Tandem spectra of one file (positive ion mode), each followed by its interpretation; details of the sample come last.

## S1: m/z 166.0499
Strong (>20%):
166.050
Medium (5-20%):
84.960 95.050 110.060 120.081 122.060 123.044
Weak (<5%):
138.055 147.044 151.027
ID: C8H8NO3+; most likely C8H7NO3 as [M+H]+. No structure assigned. A better scan would help confirm this. Eluted at 2.0 min.
Ranked candidates for C8H7NO3 [M+H]+: Coixol, COc1ccc2nc(O)oc2c1, p=0.26 | 5-methoxy-3H-1,3-benzoxazol-2-one, COc1ccc2oc(=O)[nH]c2c1, p=0.05 | not listed, p=0.69
Peak formulas, by exact mass: 166.050: C8H8NO3+ (precursor) | 151.027: C7H5NO3+• | 138.055: C7H8NO2+ | 123.044: C7H7O2+ | 122.060: C7H8NO+ | 110.060: C6H8NO+ | 95.050: C6H7O+

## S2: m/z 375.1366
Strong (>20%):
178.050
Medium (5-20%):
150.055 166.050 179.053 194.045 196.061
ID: Candidate ion formulas, none certain: C19H23N2O4S+ (93% of fragment height). If right, neutral C19H22N2O4S, [M+H]+. If C19H23N2O4S+: fragment formulas: 196.061 C9H10NO4+, 194.045 C9H8NO4+, 178.050 C9H8NO3+, 166.050 C8H8NO3+, 150.055 C8H8NO2+. Eluted at 2.0 min.

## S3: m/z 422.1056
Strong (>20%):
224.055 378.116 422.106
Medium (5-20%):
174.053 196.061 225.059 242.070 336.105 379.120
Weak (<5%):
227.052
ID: C17H21NNaO10+; most likely C17H21NO10 as [M+Na]+. No structure assigned. A better scan would help confirm this. Eluted at 1.9 min.
Peak formulas, by exact mass: 422.106: C17H21NNaO10+ (precursor) | 378.116: C16H21NNaO8+ | 336.105: C14H19NNaO7+ | 227.052: C8H12NaO6+ | 224.055: C10H10NO5+ | 196.061: C9H10NO4+ | 174.053: C8H9NNaO2+

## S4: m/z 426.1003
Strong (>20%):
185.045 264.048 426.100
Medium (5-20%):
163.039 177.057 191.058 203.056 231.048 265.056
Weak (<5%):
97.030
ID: C16H21NNaO11+; most likely C16H21NO11 as [M+Na]+. No structure assigned. Eluted at 1.8 min.
Peak formulas, by exact mass: 426.100: C16H21NNaO11+ (precursor) | 265.056: C9H13O9+ | 264.048: C10H11NNaO6+ | 231.048: C7H12NaO7+ | 203.056: C8H11O6+ | 191.058: C10H9NO3+• | 185.045: C8H9O5+ | 177.057: C13H7N+• | 163.039: C9H7O3+

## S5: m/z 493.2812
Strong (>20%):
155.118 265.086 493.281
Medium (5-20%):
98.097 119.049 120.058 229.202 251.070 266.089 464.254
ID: Tentatively O=C1C2c3cc(ccc3OC2c2ccc(O)cc2)C2CC(O)=NCCCN1CCCCNCCCN2 or a related isomer (C28H36N4O4, [M+H]+). Eluted at 1.9 min.
Ranked candidates for C28H36N4O4 [M+H]+: O=C1C2c3cc(ccc3OC2c2ccc(O)cc2)C2CC(O)=NCCCN1CCCCNCCCN2, p=0.35 | O=C1CC2NCCCNCCCCN(CCCN1)C(=O)C=Cc1ccc(O)c(c1)Oc1ccc2cc1, p=0.12 | O=C1CC2NCCCNCCCCN(CCCN1)C(=O)C1c3c(cccc32)OC1c1ccc(O)cc1, p=0.11 | O=C1CC2NCCCCNCCCN(CCCN1)C(=O)C1c3cc2ccc3OC1c1ccc(O)cc1, p=0.06 | not listed, p=0.36
Peak formulas, by exact mass: 493.281: C28H37N4O4+ (precursor) | 464.254: C27H34N3O4+ | 265.086: C17H13O3+ | 251.070: C16H11O3+ | 229.202: C11H25N4O+ | 155.118: C8H15N2O+ | 120.058: C8H8O+• | 119.049: C8H7O+ | 98.097: C6H12N+

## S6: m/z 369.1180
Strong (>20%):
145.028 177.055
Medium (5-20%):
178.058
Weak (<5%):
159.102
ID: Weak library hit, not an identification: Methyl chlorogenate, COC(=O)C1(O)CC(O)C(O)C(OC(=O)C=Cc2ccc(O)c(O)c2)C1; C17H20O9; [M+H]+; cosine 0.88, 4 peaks. Eluted at 1.8 min.

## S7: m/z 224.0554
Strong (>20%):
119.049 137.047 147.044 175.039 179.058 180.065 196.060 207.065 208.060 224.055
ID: The ion is C10H10NO5+. A better scan would help confirm this. Eluted at 2.0 min.
Ranked candidates: 6,7-dimethoxy-4H-1,4-benzoxazine-2,3-dione, COc1cc2[nH]c(=O)c(=O)oc2cc1OC as [M+H]+, p=0.09 | 2,4-Dihydroxy-6,7-dimethoxy-2H-1,4-benzoxazin-3(4H)-one, COc1cc2c(cc1OC)N(O)C(=O)C(O)O2 as [M+H-H2O]+, p=0.04 | 2,4-Dihydroxy-7,8-dimethoxy-2H-1,4-benzoxazin-3(4H)-one, COc1ccc2c(c1OC)OC(O)C(=O)N2O as [M+H-H2O]+, p=0.04 | not listed, p=0.83
Peak formulas, by exact mass: 224.055: C10H10NO5+ (precursor) | 196.060: C9H10NO4+ | 180.065: C9H10NO3+ | 179.058: C9H9NO3+• | 147.044: C9H7O2+ | 137.047: C7H7NO2+• | 119.049: C8H7O+

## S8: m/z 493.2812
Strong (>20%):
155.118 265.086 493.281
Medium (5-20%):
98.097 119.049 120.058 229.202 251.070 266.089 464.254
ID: Tentatively O=C1C2c3cc(ccc3OC2c2ccc(O)cc2)C2CC(O)=NCCCN1CCCCNCCCN2 or a related isomer (C28H36N4O4, [M+H]+). Class: 2-arylbenzofuran flavonoids. Eluted at 1.8 min.
Ranked candidates for C28H36N4O4 [M+H]+: O=C1C2c3cc(ccc3OC2c2ccc(O)cc2)C2CC(O)=NCCCN1CCCCNCCCN2, p=0.35 | O=C1CC2NCCCNCCCCN(CCCN1)C(=O)C=Cc1ccc(O)c(c1)Oc1ccc2cc1, p=0.12 | O=C1CC2NCCCNCCCCN(CCCN1)C(=O)C1c3c(cccc32)OC1c1ccc(O)cc1, p=0.11 | O=C1CC2NCCCCNCCCN(CCCN1)C(=O)C1c3cc2ccc3OC1c1ccc(O)cc1, p=0.06 | not listed, p=0.36
Peak formulas, by exact mass: 493.281: C28H37N4O4+ (precursor) | 464.254: C27H34N3O4+ | 265.086: C17H13O3+ | 251.070: C16H11O3+ | 229.202: C11H25N4O+ | 155.118: C8H15N2O+ | 120.058: C8H8O+• | 119.049: C8H7O+ | 98.097: C6H12N+

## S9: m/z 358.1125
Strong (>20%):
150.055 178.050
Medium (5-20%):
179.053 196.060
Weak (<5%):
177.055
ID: [M+H]+ of C15H19NO9; probably HMBOA + O-Hex, COc1ccc2c(c1)OC(OC1OC(CO)C(O)C(O)C1O)C(=O)N2 or a near isomer. Eluted at 1.9 min.
Ranked candidates for C15H19NO9 [M+H]+: HMBOA + O-Hex, COc1ccc2c(c1)OC(OC1OC(CO)C(O)C(O)C1O)C(=O)N2, p=0.75 | COc1ccc2c(c1)OC(C1OC(CO)C(O)C(O)C1O)C(=O)N2O, p=0.03 | not listed, p=0.22
Peak formulas, by exact mass: 196.060: C9H10NO4+ | 178.050: C9H8NO3+ | 177.055: C10H9O3+ | 150.055: C8H8NO2+

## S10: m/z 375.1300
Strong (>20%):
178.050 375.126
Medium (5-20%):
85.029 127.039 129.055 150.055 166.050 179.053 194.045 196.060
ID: Candidate ion formulas, none certain: C17H19N4O6+ (90% of fragment height). If right, neutral C17H18N4O6, [M+H]+. If C17H19N4O6+: fragments: 196.060 C9H10NO4+, 194.045 C9H8NO4+, 178.050 C9H8NO3+, 166.050 C8H8NO3+, 150.055 C8H8NO2+, 129.055 C6H9O3+, 127.039 C6H7O3+, 85.029 C4H5O2+. Eluted at 1.8 min.

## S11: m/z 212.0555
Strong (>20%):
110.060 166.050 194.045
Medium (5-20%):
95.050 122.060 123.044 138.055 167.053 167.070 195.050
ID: [M+H]+ of C9H9NO5, probably DIMBOA, COc1ccc2c(c1)OC(O)C(=O)N2O. Eluted at 1.8 min.
Ranked candidates for C9H9NO5 [M+H]+: DIMBOA, COc1ccc2c(c1)OC(O)C(=O)N2O, p=0.78 | not listed, p=0.22
Peak formulas, by exact mass: 194.045: C9H8NO4+ | 166.050: C8H8NO3+ | 138.055: C7H8NO2+ | 123.044: C7H7O2+ | 122.060: C7H8NO+ | 110.060: C6H8NO+ | 95.050: C6H7O+

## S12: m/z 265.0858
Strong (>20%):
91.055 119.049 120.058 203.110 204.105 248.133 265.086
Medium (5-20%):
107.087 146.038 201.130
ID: Ion formula probably C17H13O3+. Eluted at 1.9 min.
Peak formulas, by exact mass: 265.086: C17H13O3+ (precursor) | 120.058: C8H8O+• | 119.049: C8H7O+ | 91.055: C7H7+

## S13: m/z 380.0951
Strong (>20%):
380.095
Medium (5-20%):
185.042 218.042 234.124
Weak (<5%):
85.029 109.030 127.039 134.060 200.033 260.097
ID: C15H19NNaO9+; most likely C15H19NO9 as [M+Na]+. No structure assigned. Eluted at 1.8 min.
Peak formulas, by exact mass: 380.095: C15H19NNaO9+ (precursor) | 218.042: C9H9NNaO4+ | 200.033: C9H7NNaO3+ | 185.042: C6H10NaO5+ | 134.060: C8H8NO+ | 127.039: C6H7O3+ | 85.029: C4H5O2+

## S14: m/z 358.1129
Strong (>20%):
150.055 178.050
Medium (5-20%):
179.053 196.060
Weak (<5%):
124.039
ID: [M+H]+ of C15H19NO9; probably HMBOA + O-Hex, COc1ccc2c(c1)OC(OC1OC(CO)C(O)C(O)C1O)C(=O)N2 or a near isomer. Eluted at 1.9 min.
Ranked candidates for C15H19NO9 [M+H]+: HMBOA + O-Hex, COc1ccc2c(c1)OC(OC1OC(CO)C(O)C(O)C1O)C(=O)N2, p=0.74 | COc1ccc2c(c1)OC(C1OC(CO)C(O)C(O)C1O)C(=O)N2O, p=0.03 | not listed, p=0.23
Peak formulas, by exact mass: 196.060: C9H10NO4+ | 178.050: C9H8NO3+ | 150.055: C8H8NO2+ | 124.039: C6H6NO2+

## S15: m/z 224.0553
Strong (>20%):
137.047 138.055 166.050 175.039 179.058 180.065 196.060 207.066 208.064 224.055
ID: Ion formula probably C10H10NO5+. Eluted at 1.9 min.
Peak formulas, by exact mass: 224.055: C10H10NO5+ (precursor) | 196.060: C9H10NO4+ | 180.065: C9H10NO3+ | 179.058: C9H9NO3+• | 166.050: C8H8NO3+ | 138.055: C7H8NO2+ | 137.047: C7H7NO2+•

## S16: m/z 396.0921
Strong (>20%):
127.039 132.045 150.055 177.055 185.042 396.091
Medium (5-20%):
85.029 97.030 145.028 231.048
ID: Small ions: 85.029 C4H5O2+. Eluted at 1.8 min.

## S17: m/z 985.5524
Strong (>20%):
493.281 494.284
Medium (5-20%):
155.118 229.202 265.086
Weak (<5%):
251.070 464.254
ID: Ion formula probably C56H73N8O8+. Eluted at 1.9 min.
Peak formulas, by exact mass: 251.070: C16H11O3+ | 229.202: C11H25N4O+ | 155.118: C8H15N2O+

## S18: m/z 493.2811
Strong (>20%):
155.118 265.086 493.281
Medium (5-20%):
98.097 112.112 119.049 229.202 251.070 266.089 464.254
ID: Tentatively O=C1C2c3cc(ccc3OC2c2ccc(O)cc2)C2CC(O)=NCCCN1CCCCNCCCN2 or a related isomer (C28H36N4O4, [M+H]+). Eluted at 2.1 min.
Ranked candidates for C28H36N4O4 [M+H]+: O=C1C2c3cc(ccc3OC2c2ccc(O)cc2)C2CC(O)=NCCCN1CCCCNCCCN2, p=0.35 | O=C1CC2NCCCNCCCCN(CCCN1)C(=O)C=Cc1ccc(O)c(c1)Oc1ccc2cc1, p=0.12 | O=C1CC2NCCCNCCCCN(CCCN1)C(=O)C1c3c(cccc32)OC1c1ccc(O)cc1, p=0.11 | O=C1CC2NCCCCNCCCN(CCCN1)C(=O)C1c3cc2ccc3OC1c1ccc(O)cc1, p=0.06 | not listed, p=0.36
Peak formulas, by exact mass: 493.281: C28H37N4O4+ (precursor) | 464.254: C27H34N3O4+ | 265.086: C17H13O3+ | 251.070: C16H11O3+ | 229.202: C11H25N4O+ | 155.118: C8H15N2O+ | 119.049: C8H7O+ | 112.112: C7H14N+ | 98.097: C6H12N+

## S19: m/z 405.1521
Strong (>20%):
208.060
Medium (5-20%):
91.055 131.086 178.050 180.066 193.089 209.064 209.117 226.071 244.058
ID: Ion formula probably C16H25N2O10+. Eluted at 1.9 min.
Ranked candidates for C16H21NO10 [M+NH4]+: COc1ccc2c(c1OC)OC(OC1OC(CO)C(O)C(O)C1O)C(=O)N2, p=0.38 | CON1C(=O)C(OC2OC(CO)C(O)C(O)C2O)Oc2cc(CO)ccc21, p=0.05 | not listed, p=0.57
Peak formulas, by exact mass: 244.058: C10H12O7+• | 226.071: C10H12NO5+ | 209.117: C12H17O3+ | 208.060: C10H10NO4+ | 180.066: C9H10NO3+ | 178.050: C9H8NO3+ | 131.086: C10H11+ | 91.055: C7H7+

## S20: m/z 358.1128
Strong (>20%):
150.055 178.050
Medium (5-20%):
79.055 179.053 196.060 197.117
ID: [M+H]+ of C15H19NO9; probably HMBOA + O-Hex, COc1ccc2c(c1)OC(OC1OC(CO)C(O)C(O)C1O)C(=O)N2 or a near isomer. Eluted at 2.0 min.
Ranked candidates for C15H19NO9 [M+H]+: HMBOA + O-Hex, COc1ccc2c(c1)OC(OC1OC(CO)C(O)C(O)C1O)C(=O)N2, p=0.75 | COc1ccc2c(c1)OC(C1OC(CO)C(O)C(O)C1O)C(=O)N2O, p=0.03 | not listed, p=0.22
Peak formulas, by exact mass: 197.117: C11H17O3+ | 196.060: C9H10NO4+ | 178.050: C9H8NO3+ | 150.055: C8H8NO2+ | 79.055: C6H7+

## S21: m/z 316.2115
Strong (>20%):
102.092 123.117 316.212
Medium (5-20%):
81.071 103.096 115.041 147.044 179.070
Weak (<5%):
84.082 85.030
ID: Tentatively COC(=O)CCC(=O)OCCN1C(C)(C)CC(O)CC1(C)C or a related isomer (C16H29NO5, [M+H]+). A better scan would help confirm this. Eluted at 1.7 min.
Ranked candidates for C16H29NO5 [M+H]+: COC(=O)CCC(=O)OCCN1C(C)(C)CC(O)CC1(C)C, p=0.29 | C=C(CC(=O)OC)OOCCN1C(C)(C)CC(O)CC1(C)C, p=0.06 | COC(=O)CCC(=O)OCCN1C(C)(C)CCC(O)C1(C)C, p=0.04 | COC(=O)CCC(=O)OC1CC(C)(C)N(CCO)C(C)(C)C1 (in silico), p=0.03 | not listed, p=0.58
Peak formulas, by exact mass: 316.212: C16H30NO5+ (precursor) | 147.044: C9H7O2+ | 123.117: C9H15+ | 102.092: C5H12NO+

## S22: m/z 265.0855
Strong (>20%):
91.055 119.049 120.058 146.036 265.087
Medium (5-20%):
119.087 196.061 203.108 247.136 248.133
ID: Ion formula probably C17H13O3+. Eluted at 2.1 min.
Peak formulas, by exact mass: 265.087: C17H13O3+ (precursor) | 146.036: C9H6O2+• | 120.058: C8H8O+• | 119.049: C8H7O+ | 91.055: C7H7+

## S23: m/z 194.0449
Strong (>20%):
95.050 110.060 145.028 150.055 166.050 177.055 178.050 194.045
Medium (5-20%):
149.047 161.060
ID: The ion is C9H8NO4+. Eluted at 2.1 min.
Ranked candidates for C9H9NO5 [M+H-H2O]+: DIMBOA, COc1ccc2c(c1)OC(O)C(=O)N2O, p=0.30 | not listed, p=0.70
Peak formulas, by exact mass: 194.045: C9H8NO4+ (precursor) | 166.050: C8H8NO3+ | 150.055: C8H8NO2+ | 149.047: C8H7NO2+• | 110.060: C6H8NO+ | 95.050: C6H7O+

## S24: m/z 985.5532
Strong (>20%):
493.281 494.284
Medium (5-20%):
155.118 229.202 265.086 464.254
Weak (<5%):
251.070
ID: Ion formula probably C56H73N8O8+. Eluted at 2.1 min.
Peak formulas, by exact mass: 251.070: C16H11O3+ | 229.202: C11H25N4O+ | 155.118: C8H15N2O+

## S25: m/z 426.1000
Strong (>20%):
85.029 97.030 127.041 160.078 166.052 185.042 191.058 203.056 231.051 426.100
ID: C16H21NNaO11+; most likely C16H21NO11 as [M+Na]+. No structure assigned. A better scan would help confirm this. Eluted at 1.9 min.
Peak formulas, by exact mass: 426.100: C16H21NNaO11+ (precursor) | 231.051: C9H11O7+ | 203.056: C8H11O6+ | 191.058: C10H9NO3+• | 185.042: C6H10NaO5+ | 85.029: C4H5O2+

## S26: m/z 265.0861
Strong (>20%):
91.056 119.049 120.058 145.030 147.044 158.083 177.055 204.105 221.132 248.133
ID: Ion formula probably C17H13O3+. Eluted at 1.8 min.

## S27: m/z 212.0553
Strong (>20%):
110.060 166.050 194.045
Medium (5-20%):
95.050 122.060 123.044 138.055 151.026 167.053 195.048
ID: [M+H]+ of C9H9NO5, probably DIMBOA, COc1ccc2c(c1)OC(O)C(=O)N2O. Eluted at 2.0 min.
Ranked candidates for C9H9NO5 [M+H]+: DIMBOA, COc1ccc2c(c1)OC(O)C(=O)N2O, p=0.79 | not listed, p=0.21
Peak formulas, by exact mass: 194.045: C9H8NO4+ | 166.050: C8H8NO3+ | 138.055: C7H8NO2+ | 123.044: C7H7O2+ | 122.060: C7H8NO+ | 110.060: C6H8NO+ | 95.050: C6H7O+

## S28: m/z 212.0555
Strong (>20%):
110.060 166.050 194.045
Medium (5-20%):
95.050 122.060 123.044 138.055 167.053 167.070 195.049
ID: [M+H]+ of C9H9NO5, probably DIMBOA, COc1ccc2c(c1)OC(O)C(=O)N2O. Eluted at 1.9 min.
Ranked candidates for C9H9NO5 [M+H]+: DIMBOA, COc1ccc2c(c1)OC(O)C(=O)N2O, p=0.78 | not listed, p=0.22
Peak formulas, by exact mass: 194.045: C9H8NO4+ | 166.050: C8H8NO3+ | 138.055: C7H8NO2+ | 123.044: C7H7O2+ | 122.060: C7H8NO+ | 110.060: C6H8NO+ | 95.050: C6H7O+

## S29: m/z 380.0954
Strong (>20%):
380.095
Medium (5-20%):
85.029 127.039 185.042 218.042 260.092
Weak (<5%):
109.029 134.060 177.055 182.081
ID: Ion formula probably C15H19NNaO9+. Eluted at 1.9 min.
Peak formulas, by exact mass: 380.095: C15H19NNaO9+ (precursor) | 260.092: C14H14NO4+ | 218.042: C9H9NNaO4+ | 185.042: C6H10NaO5+ | 182.081: C9H12NO3+ | 177.055: C10H9O3+ | 134.060: C8H8NO+ | 127.039: C6H7O3+ | 109.029: C6H5O2+ | 85.029: C4H5O2+

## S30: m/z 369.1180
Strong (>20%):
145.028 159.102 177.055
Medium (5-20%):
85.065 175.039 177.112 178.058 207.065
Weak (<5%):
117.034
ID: Tentatively 3-O-Feruloylquinic acid, COc1cc(C=CC(=O)OC2CC(O)(C(=O)O)CC(O)C2O)ccc1O or a related isomer (C17H20O9, [M+H]+). Eluted at 1.8 min.
Ranked candidates for C17H20O9 [M+H]+: 4-Feruloylquinic acid, COc1cc(C=CC(=O)OC2C(O)CC(O)(C(=O)O)CC2O)ccc1O, p=0.16 | 3-O-Feruloylquinic acid, COc1cc(C=CC(=O)OC2CC(O)(C(=O)O)CC(O)C2O)ccc1O, p=0.12 | Methyl chlorogenate, COC(=O)C1(O)CC(O)C(O)C(OC(=O)C=Cc2ccc(O)c(O)c2)C1, p=0.04 | not listed, p=0.68
Peak formulas, by exact mass: 207.065: C11H11O4+ | 177.055: C10H9O3+ | 175.039: C10H7O3+ | 159.102: C8H15O3+ | 145.028: C9H5O2+ | 117.034: C8H5O+ | 85.065: C5H9O+

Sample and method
Species: Zea mays
Acquired on: Q-Exactive
Run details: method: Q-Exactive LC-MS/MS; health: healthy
Project: 3D-Maize I
Tags: Maize, Metabolomics, LC-MS/MS
